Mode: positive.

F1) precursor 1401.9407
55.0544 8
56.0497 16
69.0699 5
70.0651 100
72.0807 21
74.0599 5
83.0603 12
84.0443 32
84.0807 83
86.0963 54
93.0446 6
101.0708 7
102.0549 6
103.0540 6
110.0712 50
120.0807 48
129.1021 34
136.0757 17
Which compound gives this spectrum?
Small ions: 136.0757 C8H10NO+, 129.1021 C6H13N2O+, 120.0807 C8H10N+, 110.0712 C5H8N3+, 103.0540 C8H7+, 102.0549 C4H8NO2+, 101.0708 C4H9N2O+, 93.0446 C5H5N2+, 86.0963 C5H12N+, 84.0807 C5H10N+, 84.0443 C4H6NO+, 83.0603 C4H7N2+, 74.0599 C3H8NO+, 72.0807 C4H10N+, 70.0651 C4H8N+, 69.0699 C5H9+, 56.0497 C3H6N+, 55.0544 C4H7+. Possible markers: 136.0757 (tyrosine immonium), 120.0807 (phenylalanine immonium), 110.0712 (histidine immonium). It comes off at 292 s.

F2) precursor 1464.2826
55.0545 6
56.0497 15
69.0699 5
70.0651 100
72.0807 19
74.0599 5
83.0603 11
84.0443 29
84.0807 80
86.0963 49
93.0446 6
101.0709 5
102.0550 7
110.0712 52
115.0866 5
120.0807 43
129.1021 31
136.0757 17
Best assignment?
Small ions: 136.0757 C8H10NO+, 129.1021 C6H13N2O+, 120.0807 C8H10N+, 115.0866 C5H11N2O+, 110.0712 C5H8N3+, 102.0550 C4H8NO2+, 101.0709 C4H9N2O+, 93.0446 C5H5N2+, 86.0963 C5H12N+, 84.0807 C5H10N+, 84.0443 C4H6NO+, 83.0603 C4H7N2+, 74.0599 C3H8NO+, 72.0807 C4H10N+, 70.0651 C4H8N+, 56.0497 C3H6N+, 55.0545 C4H7+. Possible markers: 136.0757 (tyrosine immonium), 120.0807 (phenylalanine immonium), 110.0712 (histidine immonium). It comes off at 292 s.

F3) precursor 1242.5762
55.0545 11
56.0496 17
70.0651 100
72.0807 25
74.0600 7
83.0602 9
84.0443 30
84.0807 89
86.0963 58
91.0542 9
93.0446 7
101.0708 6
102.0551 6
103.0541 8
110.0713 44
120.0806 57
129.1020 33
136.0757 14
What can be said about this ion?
Small ions: 136.0757 C8H10NO+, 129.1020 C6H13N2O+, 120.0806 C8H10N+, 110.0713 C5H8N3+, 103.0541 C8H7+, 102.0551 C4H8NO2+, 101.0708 C4H9N2O+, 93.0446 C5H5N2+, 91.0542 C7H7+, 86.0963 C5H12N+, 84.0807 C5H10N+, 84.0443 C4H6NO+, 83.0602 C4H7N2+, 74.0600 C3H8NO+, 72.0807 C4H10N+, 70.0651 C4H8N+, 56.0496 C3H6N+, 55.0545 C4H7+. Possible markers: 120.0806 (phenylalanine immonium), 110.0713 (histidine immonium), 86.0963 (leucine or isoleucine immonium). It comes off at 291 s.

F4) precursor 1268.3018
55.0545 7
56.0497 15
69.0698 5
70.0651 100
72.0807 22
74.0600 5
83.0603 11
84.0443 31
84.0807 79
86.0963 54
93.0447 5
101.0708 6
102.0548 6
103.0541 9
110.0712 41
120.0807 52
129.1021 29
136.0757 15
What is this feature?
Small ions: 136.0757 C8H10NO+, 129.1021 C6H13N2O+, 120.0807 C8H10N+, 110.0712 C5H8N3+, 103.0541 C8H7+, 102.0548 C4H8NO2+, 101.0708 C4H9N2O+, 93.0447 C5H5N2+, 86.0963 C5H12N+, 84.0807 C5H10N+, 84.0443 C4H6NO+, 83.0603 C4H7N2+, 74.0600 C3H8NO+, 72.0807 C4H10N+, 70.0651 C4H8N+, 69.0698 C5H9+, 56.0497 C3H6N+, 55.0545 C4H7+. Possible markers: 136.0757 (tyrosine immonium), 120.0807 (phenylalanine immonium), 110.0712 (histidine immonium). It comes off at 291 s.

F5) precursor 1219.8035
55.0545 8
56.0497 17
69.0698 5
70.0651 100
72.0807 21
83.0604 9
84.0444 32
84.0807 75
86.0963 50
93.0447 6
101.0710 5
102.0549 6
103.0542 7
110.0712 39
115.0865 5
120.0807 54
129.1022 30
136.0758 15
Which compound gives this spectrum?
Small ions: 136.0758 C8H10NO+, 129.1022 C6H13N2O+, 120.0807 C8H10N+, 115.0865 C5H11N2O+, 110.0712 C5H8N3+, 103.0542 C8H7+, 102.0549 C4H8NO2+, 101.0710 C4H9N2O+, 93.0447 C5H5N2+, 86.0963 C5H12N+, 84.0807 C5H10N+, 84.0444 C4H6NO+, 83.0604 C4H7N2+, 72.0807 C4H10N+, 70.0651 C4H8N+, 69.0698 C5H9+, 56.0497 C3H6N+, 55.0545 C4H7+. Possible markers: 136.0758 (tyrosine immonium), 120.0807 (phenylalanine immonium), 110.0712 (histidine immonium). It comes off at 291 s.

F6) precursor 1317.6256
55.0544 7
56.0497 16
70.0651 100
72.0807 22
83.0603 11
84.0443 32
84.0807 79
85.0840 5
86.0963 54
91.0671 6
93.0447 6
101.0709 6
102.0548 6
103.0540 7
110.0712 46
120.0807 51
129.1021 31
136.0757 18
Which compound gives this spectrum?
Small ions: 136.0757 C8H10NO+, 129.1021 C6H13N2O+, 120.0807 C8H10N+, 110.0712 C5H8N3+, 103.0540 C8H7+, 102.0548 C4H8NO2+, 101.0709 C4H9N2O+, 93.0447 C5H5N2+, 86.0963 C5H12N+, 84.0807 C5H10N+, 84.0443 C4H6NO+, 83.0603 C4H7N2+, 72.0807 C4H10N+, 70.0651 C4H8N+, 56.0497 C3H6N+, 55.0544 C4H7+. Possible markers: 136.0757 (tyrosine immonium), 120.0807 (phenylalanine immonium), 110.0712 (histidine immonium). It comes off at 291 s.

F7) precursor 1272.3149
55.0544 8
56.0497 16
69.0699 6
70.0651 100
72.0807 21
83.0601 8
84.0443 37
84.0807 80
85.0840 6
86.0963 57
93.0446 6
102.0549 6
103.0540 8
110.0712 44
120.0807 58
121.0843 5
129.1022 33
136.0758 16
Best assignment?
Small ions: 136.0758 C8H10NO+, 129.1022 C6H13N2O+, 120.0807 C8H10N+, 110.0712 C5H8N3+, 103.0540 C8H7+, 102.0549 C4H8NO2+, 93.0446 C5H5N2+, 86.0963 C5H12N+, 84.0807 C5H10N+, 84.0443 C4H6NO+, 83.0601 C4H7N2+, 72.0807 C4H10N+, 70.0651 C4H8N+, 69.0699 C5H9+, 56.0497 C3H6N+, 55.0544 C4H7+. Possible markers: 136.0758 (tyrosine immonium), 120.0807 (phenylalanine immonium), 110.0712 (histidine immonium). It comes off at 291 s.

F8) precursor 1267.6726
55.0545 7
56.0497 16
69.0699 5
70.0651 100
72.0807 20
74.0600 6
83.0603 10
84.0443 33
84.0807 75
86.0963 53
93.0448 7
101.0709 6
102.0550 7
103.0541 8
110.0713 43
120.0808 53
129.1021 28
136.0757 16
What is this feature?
Small ions: 136.0757 C8H10NO+, 129.1021 C6H13N2O+, 120.0808 C8H10N+, 110.0713 C5H8N3+, 103.0541 C8H7+, 102.0550 C4H8NO2+, 101.0709 C4H9N2O+, 93.0448 C5H5N2+, 86.0963 C5H12N+, 84.0807 C5H10N+, 84.0443 C4H6NO+, 83.0603 C4H7N2+, 74.0600 C3H8NO+, 72.0807 C4H10N+, 70.0651 C4H8N+, 69.0699 C5H9+, 56.0497 C3H6N+, 55.0545 C4H7+. Possible markers: 136.0757 (tyrosine immonium), 120.0808 (phenylalanine immonium), 110.0713 (histidine immonium). It comes off at 292 s.

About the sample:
Species: Mus musculus
Instrument: Q Exactive
Run details: material: blood serum; extract: 70% methanol; genotype: Baat knockout
Study: BAAT knockout mouse metabolome
MassIVE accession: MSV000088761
